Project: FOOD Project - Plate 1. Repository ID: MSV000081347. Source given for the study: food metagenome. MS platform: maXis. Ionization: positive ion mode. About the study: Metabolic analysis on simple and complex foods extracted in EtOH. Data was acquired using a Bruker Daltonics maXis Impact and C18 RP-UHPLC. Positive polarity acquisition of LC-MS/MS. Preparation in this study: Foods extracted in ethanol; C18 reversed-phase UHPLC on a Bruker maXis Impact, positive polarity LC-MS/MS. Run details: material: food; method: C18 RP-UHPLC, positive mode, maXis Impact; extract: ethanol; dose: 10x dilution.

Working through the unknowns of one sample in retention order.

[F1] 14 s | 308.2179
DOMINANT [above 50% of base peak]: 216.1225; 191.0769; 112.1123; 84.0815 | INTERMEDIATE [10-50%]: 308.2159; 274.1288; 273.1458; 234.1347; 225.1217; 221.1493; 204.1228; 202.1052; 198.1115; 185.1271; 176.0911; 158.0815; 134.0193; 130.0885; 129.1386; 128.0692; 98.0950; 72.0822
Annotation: Ion formula probably C13H30N3O5+. This spectrum alone may not be enough to confirm it.
Assigned peaks: 84.0815 C5H10N+; 112.1123 C7H14N+ (C6H16N2O5 lost); 129.1386 C7H17N2+ (C6H13NO5 lost); 158.0815 C7H12NO3+ (C6H18N2O2 lost); 176.0911 C7H14NO4+ (C6H16N2O lost); 204.1228 C9H18NO4+ (C4H12N2O lost); 216.1225 C10H18NO4+ (C3H12N2O lost); 221.1493 C9H21N2O4+ (C4H9NO lost); 234.1347 C10H20NO5+ (C3H10N2 lost); 308.2159 C13H30N3O5+ (precursor)

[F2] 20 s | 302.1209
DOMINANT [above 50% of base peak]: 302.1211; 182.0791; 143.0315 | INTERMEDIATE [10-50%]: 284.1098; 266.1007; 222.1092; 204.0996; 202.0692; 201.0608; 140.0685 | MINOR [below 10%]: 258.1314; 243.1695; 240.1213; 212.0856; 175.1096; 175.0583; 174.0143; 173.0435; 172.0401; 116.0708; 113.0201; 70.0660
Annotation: [M+Na]+ of C11H21NO7; a weak lead is CC(C)C(NC(C=O)C(O)C(O)C(O)CO)C(=O)O or something close to it.
Chance of each structure for C11H21NO7 [M+Na]+: CC(C)C(NC(C=O)C(O)C(O)C(O)CO)C(=O)O 18%; other 82%
Assigned peaks: 70.0660 C4H8N+; 113.0201 C3H6NaO3+ (C8H15NO4 lost); 116.0708 C5H10NO2+ (C6H11NaO5 lost); 140.0685 C5H11NNaO2+ (C6H10O5 lost); 143.0315 C4H8NaO4+ (C7H13NO3 lost); 175.0583 C5H12NaO5+ (C6H9NO2 lost); 175.1096 C10H16NaO+ (CH5NO6 lost); 182.0791 C7H13NNaO3+ (C4H8O4 lost); 202.0692 C6H13NNaO5+ (C5H8O2 lost); 222.1092 C10H17NNaO3+ (CH4O4 lost); 240.1213 C10H19NNaO4+ (CH2O3 lost); 258.1314 C10H21NNaO5+ (CO2 lost); 284.1098 C11H19NNaO6+ (H2O lost); 302.1211 C11H21NNaO7+ (precursor)

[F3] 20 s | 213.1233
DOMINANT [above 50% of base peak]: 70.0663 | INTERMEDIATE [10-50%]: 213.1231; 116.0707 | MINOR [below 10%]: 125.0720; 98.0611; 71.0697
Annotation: The ion is C10H17N2O3+. Another ion of the same compound would help confirm this.

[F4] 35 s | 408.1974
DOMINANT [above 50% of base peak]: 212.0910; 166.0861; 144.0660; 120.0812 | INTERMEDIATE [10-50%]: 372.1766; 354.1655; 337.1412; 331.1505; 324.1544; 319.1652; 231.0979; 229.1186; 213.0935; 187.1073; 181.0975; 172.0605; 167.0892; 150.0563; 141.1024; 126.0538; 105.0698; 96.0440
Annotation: C16H30N3O9+; most likely C16H29N3O9 as [M+H]+. No structure assigned.
Assigned peaks: 96.0440 C5H6NO+; 105.0698 C8H9+; 120.0812 C8H10N+; 141.1024 C7H13N2O+; 144.0660 C6H10NO3+; 166.0861 C9H12NO2+; 172.0605 C7H10NO4+; 181.0975 C9H13N2O2+; 187.1073 C8H15N2O3+; 212.0910 C10H14NO4+ (C6H16N2O5 lost); 229.1186 C10H17N2O4+ (C6H13NO5 lost); 231.0979 C9H15N2O5+ (C7H15NO4 lost); 324.1544 C15H22N3O5+ (CH8O4 lost); 331.1505 C14H23N2O7+ (C2H7NO2 lost); 354.1655 C16H24N3O6+ (3 H2O lost); 372.1766 C16H26N3O7+ (2 H2O lost)

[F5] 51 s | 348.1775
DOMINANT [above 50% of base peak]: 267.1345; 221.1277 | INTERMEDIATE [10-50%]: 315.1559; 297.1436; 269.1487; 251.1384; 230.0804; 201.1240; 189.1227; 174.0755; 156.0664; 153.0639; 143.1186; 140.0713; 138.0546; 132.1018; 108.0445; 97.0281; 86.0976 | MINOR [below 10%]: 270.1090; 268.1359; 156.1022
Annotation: Small ions: 156.1022 C8H14NO2+, 138.0546 C7H8NO2+, 132.1018 C6H14NO2+, 108.0445 C6H6NO+, 97.0281 C5H5O2+.

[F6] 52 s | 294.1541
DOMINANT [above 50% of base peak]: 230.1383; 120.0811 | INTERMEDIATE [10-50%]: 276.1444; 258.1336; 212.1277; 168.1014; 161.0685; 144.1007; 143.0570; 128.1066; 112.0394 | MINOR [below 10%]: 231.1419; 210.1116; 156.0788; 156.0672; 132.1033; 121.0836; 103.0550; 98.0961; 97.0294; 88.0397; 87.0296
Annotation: [M+H]+ of C12H23NO7; a weak lead is CC(C)CC(NC(C=O)C(O)C(O)C(O)CO)C(=O)O or something close to it. Likely class: Carboxylic acids and derivatives.
Chance of each structure for C12H23NO7 [M+H]+: CC(C)CC(NC(C=O)C(O)C(O)C(O)CO)C(=O)O 43%; CC(C)CC(NCC(=O)C(O)C(O)C(O)CO)C(=O)O 4%; CC(C)(C)C(N)C(=O)OCC(=O)C(O)C(O)C(O)CO 3%; other 50%
Assigned peaks: 88.0397 C3H6NO2+; 97.0294 C5H5O2+ (C7H19NO5 lost); 98.0961 C6H12N+ (C6H12O7 lost); 103.0550 C8H7+ (C4H17NO7 lost); 112.0394 C5H6NO2+ (C7H18O5 lost); 120.0811 C8H10N+ (C4H14O7 lost); 128.1066 C7H14NO+ (C5H10O6 lost); 168.1014 C9H14NO2+ (C3H10O5 lost); 212.1277 C11H18NO3+ (CH6O4 lost); 230.1383 C11H20NO4+ (CH2O2 + H2O lost); 258.1336 C12H20NO5+ (2 H2O lost); 276.1444 C12H22NO6+ (H2O lost)

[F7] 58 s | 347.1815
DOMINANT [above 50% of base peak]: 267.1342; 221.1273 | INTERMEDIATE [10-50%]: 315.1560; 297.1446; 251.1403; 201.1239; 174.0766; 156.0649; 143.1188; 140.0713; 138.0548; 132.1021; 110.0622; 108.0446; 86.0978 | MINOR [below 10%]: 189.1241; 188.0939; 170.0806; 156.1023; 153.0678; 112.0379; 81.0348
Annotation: Ion formula probably C15H27N2O7+. Another ion of the same compound would help confirm this.
Assigned peaks: 108.0446 C6H6NO+; 132.1021 C6H14NO2+; 138.0548 C7H8NO2+; 140.0713 C7H10NO2+; 143.1188 C7H15N2O+; 156.0649 C7H10NO3+ (C8H17NO4 lost); 156.1023 C8H14NO2+ (C7H13NO5 lost); 170.0806 C8H12NO3+ (C7H15NO4 lost); 174.0766 C7H12NO4+ (C8H15NO3 lost); 189.1241 C8H17N2O3+ (C7H10O4 lost); 201.1239 C9H17N2O3+ (C6H10O4 lost); 267.1342 C13H19N2O4+ (C2H8O3 lost); 297.1446 C14H21N2O5+ (CH6O2 lost); 315.1560 C14H23N2O6+ (CH4O lost)

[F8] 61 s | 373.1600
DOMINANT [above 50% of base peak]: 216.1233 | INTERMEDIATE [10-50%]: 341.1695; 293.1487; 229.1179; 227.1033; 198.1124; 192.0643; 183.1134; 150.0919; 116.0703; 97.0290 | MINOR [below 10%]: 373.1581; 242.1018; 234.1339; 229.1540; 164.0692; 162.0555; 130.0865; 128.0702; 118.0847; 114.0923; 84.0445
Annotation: Precursor loses C6H10O4 to 227.1033. Small ions: 150.0919 C9H12NO+, 116.0703 C5H10NO2+, 97.0290 C5H5O2+.

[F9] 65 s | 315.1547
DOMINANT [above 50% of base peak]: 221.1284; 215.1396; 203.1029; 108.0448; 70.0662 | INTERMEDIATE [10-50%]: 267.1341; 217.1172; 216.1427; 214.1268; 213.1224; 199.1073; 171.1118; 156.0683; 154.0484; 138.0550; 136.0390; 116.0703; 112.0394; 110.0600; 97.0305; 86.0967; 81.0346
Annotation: Ion formula probably C14H23N2O6+.
Assigned peaks: 86.0967 C5H12N+; 108.0448 C6H6NO+; 110.0600 C6H8NO+; 112.0394 C5H6NO2+; 116.0703 C5H10NO2+ (C9H13NO4 lost); 136.0390 C7H6NO2+ (C7H17NO4 lost); 138.0550 C7H8NO2+ (C7H15NO4 lost); 156.0683 C10H8N2+•; 199.1073 C9H15N2O3+ (C5H8O3 lost); 203.1029 C8H15N2O4+ (C6H8O2 lost); 215.1396 C10H19N2O3+ (C4H4O3 lost); 221.1284 C12H17N2O2+ (C2H6O4 lost); 267.1341 C13H19N2O4+ (CH4O2 lost)

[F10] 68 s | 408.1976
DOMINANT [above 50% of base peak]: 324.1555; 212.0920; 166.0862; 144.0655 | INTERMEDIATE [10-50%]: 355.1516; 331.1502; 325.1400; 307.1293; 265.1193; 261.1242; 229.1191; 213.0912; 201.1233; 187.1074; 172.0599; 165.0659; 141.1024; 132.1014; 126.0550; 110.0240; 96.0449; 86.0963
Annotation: C16H30N3O9+; most likely C16H29N3O9 as [M+H]+. No structure assigned.
Assigned peaks: 86.0963 C5H12N+; 96.0449 C5H6NO+; 110.0240 C5H4NO2+; 126.0550 C6H8NO2+; 132.1014 C6H14NO2+; 141.1024 C7H13N2O+; 144.0655 C6H10NO3+; 165.0659 C8H9N2O2+; 166.0862 C9H12NO2+; 172.0599 C7H10NO4+; 187.1074 C8H15N2O3+; 201.1233 C9H17N2O3+; 212.0920 C10H14NO4+ (C6H16N2O5 lost); 213.0912 C14H13O2+ (C2H17N3O7 lost); 229.1191 C10H17N2O4+ (C6H13NO5 lost); 261.1242 C14H17N2O3+ (C2H13NO6 lost); 265.1193 C13H17N2O4+ (C3H13NO5 lost); 307.1293 C15H19N2O5+ (CH11NO4 lost); 324.1555 C15H22N3O5+ (CH8O4 lost); 325.1400 C15H21N2O6+ (CH9NO3 lost); 331.1502 C14H23N2O7+ (C2H7NO2 lost)

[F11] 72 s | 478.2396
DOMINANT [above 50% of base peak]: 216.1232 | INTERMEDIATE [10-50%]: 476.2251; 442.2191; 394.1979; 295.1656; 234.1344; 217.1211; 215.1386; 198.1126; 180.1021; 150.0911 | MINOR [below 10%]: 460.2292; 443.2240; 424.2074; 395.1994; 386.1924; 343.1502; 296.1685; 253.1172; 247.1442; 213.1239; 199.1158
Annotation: C20H36N3O10+; most likely C20H35N3O10 as [M+H]+. No structure assigned.
Assigned peaks: 150.0911 C9H12NO+; 180.1021 C10H14NO2+; 198.1126 C10H16NO3+; 213.1239 C10H17N2O3+; 215.1386 C10H19N2O3+; 216.1232 C10H18NO4+; 217.1211 C12H15N3O+•; 234.1344 C10H20NO5+; 247.1442 C14H19N2O2+; 295.1656 C15H23N2O4+ (C5H13NO6 lost); 343.1502 C15H23N2O7+ (C5H13NO3 lost); 386.1924 C17H28N3O7+ (C3H8O3 lost); 394.1979 C19H28N3O6+ (CH8O4 lost); 424.2074 C20H30N3O7+ (3 H2O lost); 442.2191 C20H32N3O8+ (2 H2O lost); 460.2292 C20H34N3O9+ (H2O lost)

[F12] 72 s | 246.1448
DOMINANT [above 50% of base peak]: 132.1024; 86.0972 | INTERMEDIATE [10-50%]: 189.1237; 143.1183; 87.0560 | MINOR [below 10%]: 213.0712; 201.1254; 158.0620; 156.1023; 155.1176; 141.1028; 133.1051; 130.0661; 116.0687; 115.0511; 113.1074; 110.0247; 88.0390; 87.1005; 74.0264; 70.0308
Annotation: [M+H]+ of C10H19N3O4; a weak lead is Gly-Gly-Leu, CC(C)CC(NC(=O)CNC(=O)CN)C(=O)O or something close to it. Likely class: Carboxylic acids and derivatives.
Chance of each structure for C10H19N3O4 [M+H]+: Gly-Gly-Leu, CC(C)CC(NC(=O)CNC(=O)CN)C(=O)O 59%; Gly-Gly-Ile, CCC(C)C(NC(=O)CNC(=O)CN)C(=O)O 4%; other 37%
Assigned peaks: 86.0972 C5H12N+ (C5H8N2O4 lost); 87.0560 C3H7N2O+ (C7H13NO3 lost); 88.0390 C3H6NO2+ (C7H14N2O2 lost); 110.0247 C5H4NO2+ (C5H16N2O2 lost); 113.1074 C6H13N2+ (C4H7NO4 lost); 130.0661 C9H8N+ (CH12N2O4 lost); 132.1024 C6H14NO2+ (C4H6N2O2 lost); 141.1028 C7H13N2O+ (C3H7NO3 lost); 143.1183 C7H15N2O+ (C3H5NO3 lost); 155.1176 C8H15N2O+ (C2H5NO3 lost); 189.1237 C8H17N2O3+ (C2H3NO lost)

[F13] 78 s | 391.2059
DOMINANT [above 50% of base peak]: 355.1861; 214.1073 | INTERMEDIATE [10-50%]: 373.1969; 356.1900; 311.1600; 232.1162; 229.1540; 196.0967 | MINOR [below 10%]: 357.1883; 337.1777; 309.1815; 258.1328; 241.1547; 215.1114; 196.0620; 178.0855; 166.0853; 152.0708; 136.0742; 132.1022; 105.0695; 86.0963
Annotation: C17H31N2O8+; most likely C17H30N2O8 as [M+H]+. No structure assigned. A better scan would help confirm this.
Chance of each structure for C17H30N2O8 [M+H]+: CC(C)CC(NCC(=O)C(O)C(O)C(O)CO)C(=O)N1CCCC1C(=O)O (in silico) 14%; other 86%
Assigned peaks: 86.0963 C5H12N+; 105.0695 C8H9+; 152.0708 C8H10NO2+; 178.0855 C10H12NO2+; 196.0967 C10H14NO3+ (C7H17NO5 lost); 214.1073 C10H16NO4+ (C7H15NO4 lost); 229.1540 C11H21N2O3+ (C6H10O5 lost); 258.1328 C12H20NO5+ (C5H11NO3 lost); 311.1600 C15H23N2O5+ (C2H8O3 lost); 355.1861 C17H27N2O6+ (2 H2O lost); 373.1969 C17H29N2O7+ (H2O lost)

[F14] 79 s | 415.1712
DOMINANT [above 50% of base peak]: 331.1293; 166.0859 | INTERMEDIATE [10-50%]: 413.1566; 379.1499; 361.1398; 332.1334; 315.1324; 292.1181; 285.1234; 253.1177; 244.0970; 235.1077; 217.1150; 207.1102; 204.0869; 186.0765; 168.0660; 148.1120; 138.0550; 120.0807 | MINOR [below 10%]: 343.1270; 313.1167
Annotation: Tentative formulas, best first: C18H27N2O9+, score 0.61. Assuming C18H27N2O9+: peaks explained: 379.1499 C18H23N2O7+, 361.1398 C18H21N2O6+, 331.1293 C17H19N2O5+, 292.1181 C15H18NO5+, 285.1234 C16H17N2O3+, 253.1177 C12H17N2O4+, 235.1077 C12H15N2O3+, 204.0869 C8H14NO5+, 186.0765 C8H12NO4+, 168.0660 C8H10NO3+, 166.0859 C9H12NO2+, 148.1120 C10H14N+, 138.0550 C7H8NO2+, 120.0807 C8H10N+. Precursor loses 2 H2O to 379.1499, 3 H2O to 361.1398, C6H10O5 to 253.1177, C6H12O6 to 235.1077.

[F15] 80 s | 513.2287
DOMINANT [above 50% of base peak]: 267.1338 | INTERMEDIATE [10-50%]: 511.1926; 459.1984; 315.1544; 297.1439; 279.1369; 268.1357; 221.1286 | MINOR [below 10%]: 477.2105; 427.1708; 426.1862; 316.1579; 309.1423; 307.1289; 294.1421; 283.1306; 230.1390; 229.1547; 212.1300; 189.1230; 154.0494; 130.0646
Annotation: C20H37N2O13+; most likely C20H36N2O13 as [M+H]+. No structure assigned.
Assigned peaks: 130.0646 C9H8N+; 154.0494 C7H8NO3+; 189.1230 C8H17N2O3+; 221.1286 C12H17N2O2+; 229.1547 C11H21N2O3+; 230.1390 C11H20NO4+; 267.1338 C13H19N2O4+; 315.1544 C14H23N2O6+ (C6H14O7 lost); 427.1708 C19H27N2O9+ (CH10O4 lost); 459.1984 C20H31N2O10+ (3 H2O lost)

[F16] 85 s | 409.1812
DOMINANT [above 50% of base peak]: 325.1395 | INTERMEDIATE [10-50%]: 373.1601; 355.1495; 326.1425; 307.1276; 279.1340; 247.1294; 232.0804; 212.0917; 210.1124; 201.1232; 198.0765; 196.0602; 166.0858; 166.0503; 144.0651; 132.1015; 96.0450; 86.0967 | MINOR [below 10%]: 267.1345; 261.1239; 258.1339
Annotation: Ion formula probably C16H29N2O10+.
Chance of each structure for C16H28N2O10 [M+H]+: CC(C)CC(NC(=O)C(CC(=O)O)NCC(=O)C(O)C(O)C(O)CO)C(=O)O (in silico) 6%; N-(1-deoxyfructos-1-yl)-isoleucyl-aspartate, CCC(C)C(NCC1(O)OCC(O)C(O)C1O)C(=O)NC(CC(=O)O)C(=O)O 4%; other 90%
Assigned peaks: 86.0967 C5H12N+; 96.0450 C5H6NO+; 132.1015 C6H14NO2+; 144.0651 C6H10NO3+; 166.0503 C8H8NO3+; 166.0858 C9H12NO2+; 196.0602 C9H10NO4+; 198.0765 C9H12NO4+; 201.1232 C9H17N2O3+; 210.1124 C11H16NO3+ (C5H13NO7 lost); 212.0917 C10H14NO4+ (C6H15NO6 lost); 247.1294 C10H19N2O5+ (C6H10O5 lost); 258.1339 C12H20NO5+ (C4H9NO5 lost); 261.1239 C14H17N2O3+ (C2H12O7 lost); 267.1345 C13H19N2O4+ (C3H10O6 lost); 279.1340 C14H19N2O4+ (C2H10O6 lost); 325.1395 C15H21N2O6+ (CH8O4 lost); 355.1495 C16H23N2O7+ (3 H2O lost); 373.1601 C16H25N2O8+ (2 H2O lost)

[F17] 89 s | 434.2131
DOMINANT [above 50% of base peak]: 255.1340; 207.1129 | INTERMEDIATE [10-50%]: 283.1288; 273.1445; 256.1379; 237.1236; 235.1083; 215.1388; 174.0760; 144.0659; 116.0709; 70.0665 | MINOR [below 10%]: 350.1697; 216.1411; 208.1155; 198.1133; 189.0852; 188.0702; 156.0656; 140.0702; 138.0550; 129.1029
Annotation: C18H32N3O9+; most likely C18H31N3O9 as [M+H]+. No structure assigned.
Assigned peaks: 116.0709 C5H10NO2+; 129.1029 C6H13N2O+; 138.0550 C7H8NO2+; 140.0702 C7H10NO2+; 144.0659 C6H10NO3+; 156.0656 C7H10NO3+; 174.0760 C7H12NO4+; 188.0702 C11H10NO2+; 198.1133 C10H16NO3+; 207.1129 C11H15N2O2+; 215.1388 C10H19N2O3+; 235.1083 C12H15N2O3+ (C6H17NO6 lost); 237.1236 C12H17N2O3+ (C6H15NO6 lost); 255.1340 C12H19N2O4+ (C6H13NO5 lost); 273.1445 C12H21N2O5+ (C6H11NO4 lost); 283.1288 C13H19N2O5+ (C5H13NO4 lost)

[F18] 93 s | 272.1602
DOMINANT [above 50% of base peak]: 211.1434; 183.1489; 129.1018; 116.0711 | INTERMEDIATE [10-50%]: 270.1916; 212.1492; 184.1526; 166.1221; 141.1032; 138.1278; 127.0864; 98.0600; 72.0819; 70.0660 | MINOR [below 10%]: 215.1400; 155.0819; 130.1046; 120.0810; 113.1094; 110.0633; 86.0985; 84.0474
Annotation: C12H22N3O4+; most likely C12H21N3O4 as [M+H]+. No structure assigned. Likely class: Carboxylic acids and derivatives.
Chance of each structure for C12H21N3O4 [M+H]+: Gly-Val-Pro, CC(C)C(NC(=O)CN)C(=O)N1CCCC1C(=O)O 15%; Val-Gly-Pro, CC(C)C(N)C(=O)NCC(=O)N1CCCC1C(=O)O 12%; other 73%
Assigned peaks: 70.0660 C4H8N+; 98.0600 C5H8NO+ (C7H14N2O3 lost); 116.0711 C5H10NO2+ (C7H12N2O2 lost); 120.0810 C8H10N+ (C4H12N2O4 lost); 127.0864 C6H11N2O+ (C6H11NO3 lost); 129.1018 C6H13N2O+ (C6H9NO3 lost); 138.1278 C9H16N+ (C3H6N2O4 lost); 141.1032 C7H13N2O+ (C5H9NO3 lost); 155.0819 C7H11N2O2+ (C5H11NO2 lost); 166.1221 C10H16NO+ (C2H6N2O3 lost); 183.1489 C10H19N2O+ (C2H3NO3 lost); 211.1434 C11H19N2O2+ (CH3NO2 lost); 215.1400 C10H19N2O3+ (C2H3NO lost)

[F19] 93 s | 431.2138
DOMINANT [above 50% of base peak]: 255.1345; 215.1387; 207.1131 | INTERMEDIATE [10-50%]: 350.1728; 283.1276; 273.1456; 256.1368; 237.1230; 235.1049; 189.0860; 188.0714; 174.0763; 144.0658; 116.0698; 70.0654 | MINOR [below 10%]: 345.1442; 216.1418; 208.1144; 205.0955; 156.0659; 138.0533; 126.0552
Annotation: Ion formula probably C18H31N4O8+. This spectrum alone may not be enough to confirm it.
Assigned peaks: 70.0654 C4H8N+; 116.0698 C5H10NO2+; 126.0552 C6H8NO2+; 144.0658 C6H10NO3+; 156.0659 C7H10NO3+; 174.0763 C7H12NO4+; 188.0714 C11H10NO2+; 207.1131 C11H15N2O2+; 215.1387 C10H19N2O3+; 237.1230 C12H17N2O3+ (C6H14N2O5 lost); 255.1345 C12H19N2O4+ (C6H12N2O4 lost); 273.1456 C12H21N2O5+ (C6H10N2O3 lost)

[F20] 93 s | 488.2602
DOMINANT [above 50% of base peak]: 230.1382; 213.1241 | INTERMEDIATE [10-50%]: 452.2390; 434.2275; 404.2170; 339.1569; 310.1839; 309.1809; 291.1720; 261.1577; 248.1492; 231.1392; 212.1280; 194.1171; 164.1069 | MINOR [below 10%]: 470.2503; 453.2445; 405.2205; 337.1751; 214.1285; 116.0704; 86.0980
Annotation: C22H38N3O9+; most likely C22H37N3O9 as [M+H]+. No structure assigned.
Chance of each structure for C22H37N3O9 [M+H]+: CC(C)CC(NCC(=O)C(O)C(O)C(O)CO)C(=O)N1CCCC1C(=O)N1CCCC1C(=O)O (in silico) 9%; CCC(C)C(NCC(=O)C(O)C(O)C(O)CO)C(=O)N1CCCC1C(=O)N1CCCC1C(=O)O (in silico) 5%; other 86%
Assigned peaks: 116.0704 C5H10NO2+; 164.1069 C10H14NO+; 194.1171 C11H16NO2+; 212.1280 C11H18NO3+; 213.1241 C10H17N2O3+; 230.1382 C11H20NO4+; 248.1492 C11H22NO5+; 309.1809 C16H25N2O4+ (C6H13NO5 lost); 337.1751 C17H25N2O5+ (C5H13NO4 lost); 339.1569 C19H21N3O3+•; 404.2170 C21H30N3O5+ (CH8O4 lost); 434.2275 C22H32N3O6+ (3 H2O lost); 452.2390 C22H34N3O7+ (2 H2O lost); 470.2503 C22H36N3O8+ (H2O lost)

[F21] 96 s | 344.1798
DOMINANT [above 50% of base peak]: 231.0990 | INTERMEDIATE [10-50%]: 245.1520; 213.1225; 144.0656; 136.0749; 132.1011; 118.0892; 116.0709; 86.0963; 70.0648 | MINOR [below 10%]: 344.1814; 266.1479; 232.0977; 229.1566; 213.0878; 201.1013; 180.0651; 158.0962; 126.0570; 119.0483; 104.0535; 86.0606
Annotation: Small ions: 158.0962 C11H12N+, 144.0656 C6H10NO3+, 116.0709 C5H10NO2+, 86.0963 C5H12N+, 86.0606 C4H8NO+, 70.0648 C4H8N+. Often a marker: 70.0648 (proline immonium); isomers are possible.

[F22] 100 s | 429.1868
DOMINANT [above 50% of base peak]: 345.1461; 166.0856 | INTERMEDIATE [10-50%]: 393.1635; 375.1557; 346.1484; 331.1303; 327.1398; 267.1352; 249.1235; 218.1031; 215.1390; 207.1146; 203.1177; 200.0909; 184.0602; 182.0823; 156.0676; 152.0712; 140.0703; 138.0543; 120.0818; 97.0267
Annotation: Precursor loses 3 H2O to 375.1557, C6H10O5 to 267.1352, C6H12O6 to 249.1235. Small ions: 152.0712 C8H10NO2+, 140.0703 C7H10NO2+.
